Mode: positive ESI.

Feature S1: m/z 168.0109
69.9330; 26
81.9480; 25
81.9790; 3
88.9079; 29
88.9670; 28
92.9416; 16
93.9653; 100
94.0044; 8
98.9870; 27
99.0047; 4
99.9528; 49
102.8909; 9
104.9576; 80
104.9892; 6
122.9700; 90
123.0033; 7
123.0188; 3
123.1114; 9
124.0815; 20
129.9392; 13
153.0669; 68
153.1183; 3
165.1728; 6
Reads as inorganic or metal-containing ion. Estimated probability 0.65. tR 177 s.

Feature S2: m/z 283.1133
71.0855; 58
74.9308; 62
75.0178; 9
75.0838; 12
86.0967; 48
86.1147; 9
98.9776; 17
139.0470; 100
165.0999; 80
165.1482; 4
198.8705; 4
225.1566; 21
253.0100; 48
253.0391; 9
Fragments with one fitting formula: 86.0967 C5H12N+, 71.0855 C5H11+. Commonly read as 86.0967 (leucine or isoleucine immonium), though other structures fit. No confident formula. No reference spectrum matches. tR 484 s.

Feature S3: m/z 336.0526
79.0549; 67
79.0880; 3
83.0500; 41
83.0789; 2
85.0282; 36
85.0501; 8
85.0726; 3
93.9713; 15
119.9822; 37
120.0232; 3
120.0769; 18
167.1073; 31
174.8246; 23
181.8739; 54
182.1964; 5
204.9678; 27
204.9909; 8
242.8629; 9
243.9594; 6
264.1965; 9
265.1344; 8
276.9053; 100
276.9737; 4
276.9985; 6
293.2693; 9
Fragments with one fitting formula: 85.0282 C4H5O2+, 83.0500 C5H7O+, 79.0549 C6H7+. No confident formula. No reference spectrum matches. tR 500 s.

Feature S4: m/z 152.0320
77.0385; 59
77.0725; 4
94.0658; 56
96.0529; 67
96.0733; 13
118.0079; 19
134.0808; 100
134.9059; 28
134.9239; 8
No confident formula. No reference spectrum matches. tR 103 s.

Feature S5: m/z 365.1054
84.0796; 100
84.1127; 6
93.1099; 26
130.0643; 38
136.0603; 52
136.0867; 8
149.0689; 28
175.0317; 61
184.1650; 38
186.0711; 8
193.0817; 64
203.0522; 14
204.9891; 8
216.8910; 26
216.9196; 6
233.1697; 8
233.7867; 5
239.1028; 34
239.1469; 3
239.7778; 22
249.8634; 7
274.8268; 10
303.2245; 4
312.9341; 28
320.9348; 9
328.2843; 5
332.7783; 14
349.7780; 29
Mass differences fit C6H10O5 to 203.0522. Fragments with one fitting formula: 136.0867 C7H10N3+, 130.0643 C9H8N+. Commonly read as 130.0643 (indole methylene), though other structures fit. No confident formula. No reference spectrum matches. tR 487 s.

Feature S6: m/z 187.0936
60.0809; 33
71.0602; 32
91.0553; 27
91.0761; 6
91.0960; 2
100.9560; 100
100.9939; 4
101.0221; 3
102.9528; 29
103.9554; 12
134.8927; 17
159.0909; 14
Fragments with one fitting formula: 91.0761 C4H11O2+, 71.0602 C3H7N2+. No confident formula. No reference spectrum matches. tR 508 s.

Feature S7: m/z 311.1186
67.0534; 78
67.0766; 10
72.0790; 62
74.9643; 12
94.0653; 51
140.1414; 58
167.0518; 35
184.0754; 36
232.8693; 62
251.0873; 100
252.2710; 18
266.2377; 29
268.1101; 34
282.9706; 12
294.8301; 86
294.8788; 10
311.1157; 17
Fragments with one fitting formula: 94.0653 C6H8N+, 67.0534 C5H7+. No confident formula. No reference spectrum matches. tR 163 s.

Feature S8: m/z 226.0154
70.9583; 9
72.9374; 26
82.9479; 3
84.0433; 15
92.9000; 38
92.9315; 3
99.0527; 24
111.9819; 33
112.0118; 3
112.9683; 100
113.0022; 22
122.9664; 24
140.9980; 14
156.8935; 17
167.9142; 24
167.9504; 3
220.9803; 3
Reads as inorganic or metal-containing ion. Estimated probability 0.65. tR 329 s.

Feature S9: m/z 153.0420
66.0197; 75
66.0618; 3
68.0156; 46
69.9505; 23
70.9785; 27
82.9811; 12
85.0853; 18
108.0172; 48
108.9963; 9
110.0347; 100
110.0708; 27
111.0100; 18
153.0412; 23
Fragments with one fitting formula: 110.0347 C4H4N3O+. No confident formula. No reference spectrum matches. tR 179 s.

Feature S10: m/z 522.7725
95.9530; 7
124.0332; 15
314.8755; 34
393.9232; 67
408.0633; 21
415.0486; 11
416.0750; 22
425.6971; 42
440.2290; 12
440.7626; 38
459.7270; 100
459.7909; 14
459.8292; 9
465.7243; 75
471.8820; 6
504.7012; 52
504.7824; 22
Reads as inorganic or metal-containing ion. Estimated probability 0.65. tR 351 s.

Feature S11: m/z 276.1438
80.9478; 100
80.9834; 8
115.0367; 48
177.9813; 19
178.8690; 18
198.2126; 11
Ion formula probably C12H22NO6+. This ion alone may not settle the call. Some main peaks are unassigned, so the spectrum may be mixed. tR 136 s.

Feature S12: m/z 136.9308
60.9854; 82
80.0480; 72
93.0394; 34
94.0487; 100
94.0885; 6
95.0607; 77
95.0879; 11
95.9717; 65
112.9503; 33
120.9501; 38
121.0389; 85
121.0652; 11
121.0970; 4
No confident formula. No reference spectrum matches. tR 199 s.

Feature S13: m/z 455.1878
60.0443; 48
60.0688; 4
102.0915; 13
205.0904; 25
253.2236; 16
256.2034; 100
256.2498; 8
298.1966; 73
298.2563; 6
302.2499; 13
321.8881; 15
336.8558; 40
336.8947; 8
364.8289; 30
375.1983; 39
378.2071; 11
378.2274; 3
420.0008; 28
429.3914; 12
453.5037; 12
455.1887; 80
Fragments with one fitting formula: 102.0915 C5H12NO+, 60.0443 C2H6NO+. No confident formula. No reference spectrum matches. tR 503 s.

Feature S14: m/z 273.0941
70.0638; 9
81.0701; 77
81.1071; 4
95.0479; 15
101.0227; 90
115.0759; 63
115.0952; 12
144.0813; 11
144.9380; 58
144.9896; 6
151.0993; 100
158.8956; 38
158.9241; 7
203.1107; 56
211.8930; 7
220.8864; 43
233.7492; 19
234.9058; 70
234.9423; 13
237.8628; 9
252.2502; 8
Fragments with one fitting formula: 115.0759 C6H11O2+, 101.0227 C4H5O3+, 81.0701 C6H9+. No confident formula. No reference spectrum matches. tR 535 s.

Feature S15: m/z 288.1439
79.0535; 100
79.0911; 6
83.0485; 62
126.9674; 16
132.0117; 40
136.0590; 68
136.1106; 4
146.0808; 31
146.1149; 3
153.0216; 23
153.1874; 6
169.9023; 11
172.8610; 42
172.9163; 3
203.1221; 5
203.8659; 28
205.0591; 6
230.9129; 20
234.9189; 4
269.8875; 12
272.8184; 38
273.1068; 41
Fragments with one fitting formula: 146.0808 C6H12NO3+, 79.0535 C6H7+. No confident formula. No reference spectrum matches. tR 427 s.

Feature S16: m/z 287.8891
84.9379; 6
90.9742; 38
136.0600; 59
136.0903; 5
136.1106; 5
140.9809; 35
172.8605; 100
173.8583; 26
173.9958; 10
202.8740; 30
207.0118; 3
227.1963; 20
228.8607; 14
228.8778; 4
Reads as inorganic or metal-containing ion. Estimated probability 0.65. tR 326 s.

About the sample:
Organism or sample type: Homo sapiens
Mass spectrometer: 6540 Q-TOF LC/MS
Material: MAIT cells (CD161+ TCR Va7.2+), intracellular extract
Treatment: IL-12/IL-18 plus anti-CD3/CD28
Time: 16 h
Title: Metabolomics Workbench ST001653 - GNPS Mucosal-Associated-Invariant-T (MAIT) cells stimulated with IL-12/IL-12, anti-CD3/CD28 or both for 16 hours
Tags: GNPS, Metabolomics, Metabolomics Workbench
